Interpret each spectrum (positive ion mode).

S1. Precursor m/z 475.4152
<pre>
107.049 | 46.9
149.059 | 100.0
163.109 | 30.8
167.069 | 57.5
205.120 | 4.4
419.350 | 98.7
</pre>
Tentatively octadecyl 3-(3-tert-butyl-4-hydroxyphenyl)propanoate, CCCCCCCCCCCCCCCCCCOC(=O)CCc1ccc(O)c(C(C)(C)C)c1 or a related isomer (C31H54O3, [M+H]+). Observed at 493 s.
Candidates for C31H54O3 [M+H]+, with the chance of each: octadecyl 3-(3-tert-butyl-4-hydroxyphenyl)propanoate, CCCCCCCCCCCCCCCCCCOC(=O)CCc1ccc(O)c(C(C)(C)C)c1 0.58 | tetradecyl 3-(3,5-ditert-butyl-4-hydroxyphenyl)propanoate, CCCCCCCCCCCCCCOC(=O)CCc1cc(C(C)(C)C)c(O)c(C(C)(C)C)c1 0.06 | octadecan-2-yl 3-(3-tert-butyl-4-hydroxyphenyl)propanoate, CCCCCCCCCCCCCCCCC(C)OC(=O)CCc1ccc(O)c(C(C)(C)C)c1 0.04 | octadecyl 3-(2-tert-butyl-4-hydroxyphenyl)propanoate, CCCCCCCCCCCCCCCCCCOC(=O)CCc1ccc(O)cc1C(C)(C)C 0.04 | other 0.28
Peak formulas, by exact mass: 107.049 C7H7O+ | 149.059 C9H9O2+ | 167.069 C9H11O3+ | 419.350 C27H47O3+ loss of C4H8

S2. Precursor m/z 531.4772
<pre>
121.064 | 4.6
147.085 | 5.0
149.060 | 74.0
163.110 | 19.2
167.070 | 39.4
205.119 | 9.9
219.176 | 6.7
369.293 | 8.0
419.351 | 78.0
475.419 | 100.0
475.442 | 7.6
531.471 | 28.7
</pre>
[M+H]+ of C35H62O3; probably Irganox 1076, CCCCCCCCCCCCCCCCCCOC(=O)CCc1cc(C(C)(C)C)c(O)c(C(C)(C)C)c1 or a near isomer. Likely class: Fatty Acyls. Observed at 494 s.
Candidates for C35H62O3 [M+H]+, with the chance of each: Irganox 1076, CCCCCCCCCCCCCCCCCCOC(=O)CCc1cc(C(C)(C)C)c(O)c(C(C)(C)C)c1 0.76 | other 0.24
Peak formulas, by exact mass: 121.064 C8H9O+ | 149.060 C9H9O2+ | 167.070 C9H11O3+ | 219.176 C15H23O+ | 419.351 C27H47O3+ | 475.419 C31H55O3+ loss of C4H8

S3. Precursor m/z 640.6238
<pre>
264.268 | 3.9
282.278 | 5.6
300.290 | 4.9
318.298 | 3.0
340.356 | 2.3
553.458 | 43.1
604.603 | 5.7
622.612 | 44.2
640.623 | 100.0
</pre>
Likely formula C40H81NO4 ([M+H]+, ion C40H82NO4+). Likely class: Sphingolipids. Observed at 494 s.
Peak formulas, by exact mass: 264.268 C18H34N+ | 282.278 C18H36NO+ | 300.290 C18H38NO2+ | 318.298 C18H40NO3+ | 340.356 C22H46NO+ | 604.603 C40H78NO2+ loss of 2 H2O | 622.612 C40H80NO3+ loss of H2O | 640.623 C40H82NO4+ (precursor)

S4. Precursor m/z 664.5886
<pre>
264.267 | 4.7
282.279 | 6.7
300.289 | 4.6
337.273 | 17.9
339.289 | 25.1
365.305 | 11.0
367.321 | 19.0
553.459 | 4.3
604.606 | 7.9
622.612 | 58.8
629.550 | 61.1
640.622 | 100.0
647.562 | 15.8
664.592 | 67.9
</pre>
The ion is C41H78NO5+. Observed at 495 s.

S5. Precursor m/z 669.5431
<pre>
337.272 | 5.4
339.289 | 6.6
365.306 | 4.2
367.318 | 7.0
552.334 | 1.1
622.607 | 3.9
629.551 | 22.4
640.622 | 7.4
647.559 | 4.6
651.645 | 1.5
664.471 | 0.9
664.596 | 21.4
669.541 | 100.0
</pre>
Ion formula probably C41H74NaO5+. Observed at 495 s.

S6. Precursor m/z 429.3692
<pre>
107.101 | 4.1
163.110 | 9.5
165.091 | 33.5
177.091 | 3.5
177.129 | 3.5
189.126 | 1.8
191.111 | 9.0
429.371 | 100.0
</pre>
Ion formula probably C29H49O2+. A better scan would help confirm this. Observed at 496 s.
Peak formulas, by exact mass: 165.091 C10H13O2+ | 177.091 C11H13O2+ | 177.129 C12H17O+ | 189.126 C13H17O+ | 429.371 C29H49O2+ (precursor)

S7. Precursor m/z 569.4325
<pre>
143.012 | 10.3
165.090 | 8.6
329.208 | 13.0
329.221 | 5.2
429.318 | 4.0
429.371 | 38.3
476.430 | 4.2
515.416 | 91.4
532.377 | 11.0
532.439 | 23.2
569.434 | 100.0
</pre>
Ion formula probably C35H62KO3+. Another ion of the same compound would help confirm this. Observed at 496 s.

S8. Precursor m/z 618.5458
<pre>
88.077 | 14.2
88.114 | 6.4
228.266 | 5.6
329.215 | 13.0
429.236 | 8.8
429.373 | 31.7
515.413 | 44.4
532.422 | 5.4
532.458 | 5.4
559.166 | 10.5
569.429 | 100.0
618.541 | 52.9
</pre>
Fragments with one fitting formula: 88.114 C5H14N+, 88.077 C4H10NO+. Formula: undetermined. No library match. Observed at 497 s.

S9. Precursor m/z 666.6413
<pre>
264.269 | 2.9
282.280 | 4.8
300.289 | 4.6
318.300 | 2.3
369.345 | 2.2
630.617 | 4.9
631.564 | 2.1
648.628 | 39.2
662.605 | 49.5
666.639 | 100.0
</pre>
The ion is C42H84NO4+. Observed at 497 s.

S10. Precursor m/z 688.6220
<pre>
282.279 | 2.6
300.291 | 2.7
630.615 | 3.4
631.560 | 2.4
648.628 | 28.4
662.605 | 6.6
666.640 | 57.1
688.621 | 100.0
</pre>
The ion is C42H83NNaO4+. Another ion of the same compound would help confirm this. Observed at 497 s.

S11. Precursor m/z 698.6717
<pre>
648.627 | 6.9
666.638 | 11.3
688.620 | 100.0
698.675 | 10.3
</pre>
Likely inorganic or metal-containing ion. Observed at 498 s.

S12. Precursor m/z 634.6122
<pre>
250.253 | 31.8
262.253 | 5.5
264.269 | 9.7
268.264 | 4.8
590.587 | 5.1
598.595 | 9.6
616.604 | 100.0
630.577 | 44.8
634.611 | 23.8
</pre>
Likely formula C41H79NO3 ([M+H]+, ion C41H80NO3+). Observed at 500 s.
Peak formulas, by exact mass: 250.253 C17H32N+ | 262.253 C18H32N+ | 264.269 C18H34N+ | 268.264 C17H34NO+ | 590.587 C39H76NO2+ loss of C2H4O | 598.595 C41H76NO+ loss of 2 H2O | 616.604 C41H78NO2+ loss of H2O | 634.611 C41H80NO3+ (precursor)

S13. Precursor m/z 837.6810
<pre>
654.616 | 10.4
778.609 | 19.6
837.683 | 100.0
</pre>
Probably SM 42:1;O2, C47H95N2O6P, as [M+Na]+. Observed at 501 s.
Peak formulas, by exact mass: 778.609 C44H86NNaO6P+ loss of C3H9N | 837.683 C47H95N2NaO6P+ (precursor)

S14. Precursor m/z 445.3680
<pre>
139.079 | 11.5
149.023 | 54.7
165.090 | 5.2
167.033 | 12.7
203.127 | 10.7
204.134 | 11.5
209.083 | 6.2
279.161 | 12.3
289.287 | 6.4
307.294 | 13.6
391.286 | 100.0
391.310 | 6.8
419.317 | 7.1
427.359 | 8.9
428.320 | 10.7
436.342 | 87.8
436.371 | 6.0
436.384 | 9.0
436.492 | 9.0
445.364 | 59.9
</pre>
Ion formula probably C29H49O3+. The call may need more than this one scan. Much of the strong signal is not assigned to this ion. Observed at 502 s.

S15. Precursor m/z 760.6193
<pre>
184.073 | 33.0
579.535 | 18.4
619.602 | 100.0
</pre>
Ion formula probably C43H87NO7P+. A better scan would help confirm this. Observed at 502 s.
Peak formulas, by exact mass: 184.073 C5H15NO4P+ | 579.535 C37H71O4+ | 619.602 C41H79O3+

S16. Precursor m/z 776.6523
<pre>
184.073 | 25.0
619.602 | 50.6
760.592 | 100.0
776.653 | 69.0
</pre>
Ion formula probably C44H91NO7P+. A better scan would help confirm this. Observed at 503 s.

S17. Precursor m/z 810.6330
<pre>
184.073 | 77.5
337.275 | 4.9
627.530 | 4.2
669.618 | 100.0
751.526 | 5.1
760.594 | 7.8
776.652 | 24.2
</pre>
Ion formula probably C47H89NO7P+. A better scan would help confirm this. Observed at 503 s.
Peak formulas, by exact mass: 184.073 C5H15NO4P+ | 337.275 C21H37O3+ | 627.530 C41H71O4+ | 669.618 C45H81O3+

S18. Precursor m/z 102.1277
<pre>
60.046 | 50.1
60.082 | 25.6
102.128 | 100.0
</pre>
Ion formula probably C6H16N+. Observed at 504 s.

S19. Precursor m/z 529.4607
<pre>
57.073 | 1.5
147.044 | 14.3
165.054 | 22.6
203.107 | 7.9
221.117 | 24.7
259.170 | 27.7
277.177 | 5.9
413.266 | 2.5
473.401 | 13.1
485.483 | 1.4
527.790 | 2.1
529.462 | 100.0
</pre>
Tentatively CCCCCCCCCCCCCCCCCCOC(=O)C=Cc1cc(C(C)(C)C)c(O)c(C(C)(C)C)c1 or a related isomer (C35H60O3, [M+H]+). Observed at 505 s.
Candidates for C35H60O3 [M+H]+, with the chance of each: CCCCCCCCCCCCCCCCCCOC(=O)C=Cc1cc(C(C)(C)C)c(O)c(C(C)(C)C)c1 0.68 | other 0.32
Peak formulas, by exact mass: 147.044 C9H7O2+ | 165.054 C9H9O3+ | 203.107 C13H15O2+ | 221.117 C13H17O3+ | 259.170 C17H23O2+ | 473.401 C31H53O3+ loss of C4H8 | 529.462 C35H61O3+ (precursor)

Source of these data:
Organism: Mus musculus
Preparation in this study: Plasma from 10-month-old offspring analysed by untargeted QTOF LC-MS; pooled plasma, experiment pool and lipid standard runs included.
Treatment: maternal Western diet plus BPA
Material: plasma
Time: 10 months
Title: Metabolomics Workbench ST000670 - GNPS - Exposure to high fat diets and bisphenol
